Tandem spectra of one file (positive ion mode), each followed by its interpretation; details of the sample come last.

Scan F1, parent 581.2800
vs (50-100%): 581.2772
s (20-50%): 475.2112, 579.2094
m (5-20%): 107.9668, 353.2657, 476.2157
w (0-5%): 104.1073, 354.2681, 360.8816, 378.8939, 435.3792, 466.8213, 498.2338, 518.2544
Low-mass fragments fit 104.1073 C5H14NO+. RT 13.7 min.

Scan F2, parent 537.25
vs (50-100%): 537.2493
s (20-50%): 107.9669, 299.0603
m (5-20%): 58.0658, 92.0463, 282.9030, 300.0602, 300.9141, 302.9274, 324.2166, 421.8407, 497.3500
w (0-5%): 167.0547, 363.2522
Low-mass fragments fit 58.0658 C3H8N+. RT 13.2 min.

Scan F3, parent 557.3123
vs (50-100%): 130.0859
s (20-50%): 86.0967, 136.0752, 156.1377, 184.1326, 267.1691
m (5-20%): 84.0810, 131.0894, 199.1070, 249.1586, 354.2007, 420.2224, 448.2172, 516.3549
Low-mass fragments fit 86.0967 C5H12N+, 84.0810 C5H10N+. Often a marker: 86.0967 (leucine or isoleucine immonium); isomers are possible. RT 12.9 min.

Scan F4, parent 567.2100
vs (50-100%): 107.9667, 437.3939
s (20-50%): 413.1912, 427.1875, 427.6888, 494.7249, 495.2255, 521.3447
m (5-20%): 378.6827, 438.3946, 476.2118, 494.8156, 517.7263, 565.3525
Unassigned. RT 13.7 min.

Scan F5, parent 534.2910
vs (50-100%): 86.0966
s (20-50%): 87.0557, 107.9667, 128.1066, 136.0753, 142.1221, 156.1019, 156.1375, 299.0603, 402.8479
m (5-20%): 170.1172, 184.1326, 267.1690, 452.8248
Low-mass fragments fit 87.0557 C3H7N2O+, 86.0966 C5H12N+. Often a marker: 86.0966 (leucine or isoleucine immonium); isomers are possible. RT 12.8 min.

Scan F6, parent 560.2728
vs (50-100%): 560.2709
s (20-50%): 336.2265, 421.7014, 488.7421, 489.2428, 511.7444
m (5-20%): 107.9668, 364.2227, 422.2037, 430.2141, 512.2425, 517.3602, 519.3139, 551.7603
No confident match or formula. RT 13.3 min.

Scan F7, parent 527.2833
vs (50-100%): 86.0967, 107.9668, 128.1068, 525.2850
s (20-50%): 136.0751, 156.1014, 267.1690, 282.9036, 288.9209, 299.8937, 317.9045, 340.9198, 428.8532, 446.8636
Low-mass fragments fit 86.0967 C5H12N+. Often a marker: 86.0967 (leucine or isoleucine immonium); isomers are possible. RT 12.8 min.

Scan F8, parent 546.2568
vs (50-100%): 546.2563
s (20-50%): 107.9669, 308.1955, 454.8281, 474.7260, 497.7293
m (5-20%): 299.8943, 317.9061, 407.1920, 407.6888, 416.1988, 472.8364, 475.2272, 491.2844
No confident match or formula. RT 12.9 min.

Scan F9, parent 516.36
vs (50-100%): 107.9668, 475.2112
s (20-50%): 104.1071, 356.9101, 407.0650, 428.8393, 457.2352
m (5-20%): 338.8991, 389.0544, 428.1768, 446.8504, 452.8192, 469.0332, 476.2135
Low-mass fragments fit 104.1071 C5H14NO+. Often a marker: 104.1071 (choline); isomers are possible. RT 13.4 min.

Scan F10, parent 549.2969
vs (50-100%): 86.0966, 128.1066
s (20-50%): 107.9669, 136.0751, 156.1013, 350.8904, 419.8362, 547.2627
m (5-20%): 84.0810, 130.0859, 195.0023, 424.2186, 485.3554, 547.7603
Low-mass fragments fit 86.0966 C5H12N+, 84.0810 C5H10N+. Often a marker: 86.0966 (leucine or isoleucine immonium), 84.0810 (lysine or pipecolate immonium); isomers are possible. RT 12.8 min.

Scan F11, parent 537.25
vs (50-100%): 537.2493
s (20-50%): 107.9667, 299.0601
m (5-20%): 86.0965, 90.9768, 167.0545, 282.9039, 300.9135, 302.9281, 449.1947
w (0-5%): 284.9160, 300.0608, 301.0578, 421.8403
Low-mass fragments fit 86.0965 C5H12N+. Often a marker: 86.0965 (leucine or isoleucine immonium); isomers are possible. RT 12.7 min.

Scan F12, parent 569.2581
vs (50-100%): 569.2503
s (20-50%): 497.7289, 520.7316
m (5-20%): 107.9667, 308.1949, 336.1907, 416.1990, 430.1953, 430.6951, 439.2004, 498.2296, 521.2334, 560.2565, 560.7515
No annotation. RT 13.1 min.

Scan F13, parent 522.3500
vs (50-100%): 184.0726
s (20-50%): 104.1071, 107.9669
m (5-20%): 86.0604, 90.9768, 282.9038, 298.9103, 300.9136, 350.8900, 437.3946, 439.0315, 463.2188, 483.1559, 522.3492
Low-mass fragments fit 104.1071 C5H14NO+, 86.0604 C4H8NO+. Often a marker: 104.1071 (choline); isomers are possible. RT 13.7 min.

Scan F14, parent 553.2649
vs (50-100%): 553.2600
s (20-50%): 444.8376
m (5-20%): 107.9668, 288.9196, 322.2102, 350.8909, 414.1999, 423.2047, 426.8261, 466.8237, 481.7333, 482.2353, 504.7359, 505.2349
Not annotated. RT 12.8 min.

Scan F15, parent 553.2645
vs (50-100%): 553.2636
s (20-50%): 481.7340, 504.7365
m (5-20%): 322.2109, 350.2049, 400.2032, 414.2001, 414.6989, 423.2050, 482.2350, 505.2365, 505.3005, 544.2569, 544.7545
No confident match or formula. RT 12.7 min.

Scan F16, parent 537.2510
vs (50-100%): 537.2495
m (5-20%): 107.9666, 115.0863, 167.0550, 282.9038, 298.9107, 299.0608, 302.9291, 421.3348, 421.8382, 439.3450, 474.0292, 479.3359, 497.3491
Low-mass fragments fit 115.0863 C5H11N2O+. RT 13.7 min.

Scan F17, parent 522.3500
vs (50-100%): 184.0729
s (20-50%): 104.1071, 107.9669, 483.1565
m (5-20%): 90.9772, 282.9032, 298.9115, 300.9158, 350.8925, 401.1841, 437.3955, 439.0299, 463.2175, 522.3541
Low-mass fragments fit 104.1071 C5H14NO+. Often a marker: 104.1071 (choline); isomers are possible. RT 13.4 min.

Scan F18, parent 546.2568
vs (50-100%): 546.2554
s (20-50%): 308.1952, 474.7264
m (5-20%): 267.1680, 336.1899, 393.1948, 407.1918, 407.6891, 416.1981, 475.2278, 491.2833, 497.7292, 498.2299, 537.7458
No confident match or formula. RT 12.7 min.

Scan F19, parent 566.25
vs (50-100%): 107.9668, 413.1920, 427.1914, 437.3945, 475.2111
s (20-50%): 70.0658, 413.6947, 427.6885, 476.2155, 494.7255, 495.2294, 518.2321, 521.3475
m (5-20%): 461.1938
Low-mass fragments fit 70.0658 C4H8N+. Often a marker: 70.0658 (proline immonium); isomers are possible. RT 13.6 min.

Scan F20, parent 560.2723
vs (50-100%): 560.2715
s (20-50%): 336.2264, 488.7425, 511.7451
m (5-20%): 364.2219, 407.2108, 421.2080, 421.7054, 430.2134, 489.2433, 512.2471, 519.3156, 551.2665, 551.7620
Unassigned. RT 13.2 min.

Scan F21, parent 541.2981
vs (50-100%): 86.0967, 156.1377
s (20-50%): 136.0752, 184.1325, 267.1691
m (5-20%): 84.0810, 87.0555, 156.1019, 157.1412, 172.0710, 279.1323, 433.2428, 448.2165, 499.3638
Low-mass fragments fit 87.0555 C3H7N2O+, 86.0967 C5H12N+, 84.0810 C5H10N+. Often a marker: 86.0967 (leucine or isoleucine immonium); isomers are possible. RT 12.9 min.

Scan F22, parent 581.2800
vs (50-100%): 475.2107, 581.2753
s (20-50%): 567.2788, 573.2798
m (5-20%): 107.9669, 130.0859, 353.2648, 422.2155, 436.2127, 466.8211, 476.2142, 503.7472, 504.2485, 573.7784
No annotation. RT 13.2 min.

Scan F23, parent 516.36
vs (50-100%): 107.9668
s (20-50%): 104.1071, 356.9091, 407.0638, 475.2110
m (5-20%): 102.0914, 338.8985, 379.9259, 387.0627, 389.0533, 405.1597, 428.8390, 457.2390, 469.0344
Low-mass fragments fit 104.1071 C5H14NO+, 102.0914 C5H12NO+. Often a marker: 104.1071 (choline); isomers are possible. RT 13.6 min.

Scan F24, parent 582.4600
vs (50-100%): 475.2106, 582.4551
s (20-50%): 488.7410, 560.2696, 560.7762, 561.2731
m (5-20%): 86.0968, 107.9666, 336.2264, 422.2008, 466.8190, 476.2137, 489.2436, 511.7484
Low-mass fragments fit 86.0968 C5H12N+. Often a marker: 86.0968 (leucine or isoleucine immonium); isomers are possible. RT 12.9 min.

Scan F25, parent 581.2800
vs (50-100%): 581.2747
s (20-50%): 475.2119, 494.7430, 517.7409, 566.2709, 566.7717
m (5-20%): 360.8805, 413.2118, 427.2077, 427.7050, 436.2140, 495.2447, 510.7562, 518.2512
No confident match or formula. RT 13.4 min.

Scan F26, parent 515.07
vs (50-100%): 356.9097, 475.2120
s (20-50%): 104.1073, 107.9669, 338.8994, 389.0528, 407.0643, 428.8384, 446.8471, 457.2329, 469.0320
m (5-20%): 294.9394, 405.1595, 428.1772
Reads as inorganic or metal-containing ion. A better scan would help confirm this. Estimated probability 0.78. RT 13.6 min.

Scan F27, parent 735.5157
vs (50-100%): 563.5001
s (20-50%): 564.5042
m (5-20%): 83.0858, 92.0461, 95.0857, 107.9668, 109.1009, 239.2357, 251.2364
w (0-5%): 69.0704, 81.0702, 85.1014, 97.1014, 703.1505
Low-mass fragments fit 109.1009 C8H13+, 95.0857 C7H11+, 83.0858 C6H11+. RT 13.7 min.

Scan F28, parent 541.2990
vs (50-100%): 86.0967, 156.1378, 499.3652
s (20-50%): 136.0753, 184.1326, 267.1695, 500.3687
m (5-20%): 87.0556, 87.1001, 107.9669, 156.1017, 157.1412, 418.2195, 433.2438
Low-mass fragments fit 87.0556 C3H7N2O+, 86.0967 C5H12N+. Often a marker: 86.0967 (leucine or isoleucine immonium); isomers are possible. RT 13.2 min.

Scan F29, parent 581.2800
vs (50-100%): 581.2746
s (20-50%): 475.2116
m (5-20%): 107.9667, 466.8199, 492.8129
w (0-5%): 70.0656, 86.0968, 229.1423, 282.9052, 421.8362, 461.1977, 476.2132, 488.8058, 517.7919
Low-mass fragments fit 86.0968 C5H12N+, 70.0656 C4H8N+. RT 12.7 min.

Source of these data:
Source: Nostoc punctiforme
Acquired on: Q Exactive
Preparation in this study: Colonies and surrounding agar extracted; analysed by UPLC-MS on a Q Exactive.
Sample: extract: colony and surrounding agar; strain: ATCC 29133 (PCC 73102); genotype: wild type
Data set: Nostoc punctiforme ATCC 29133
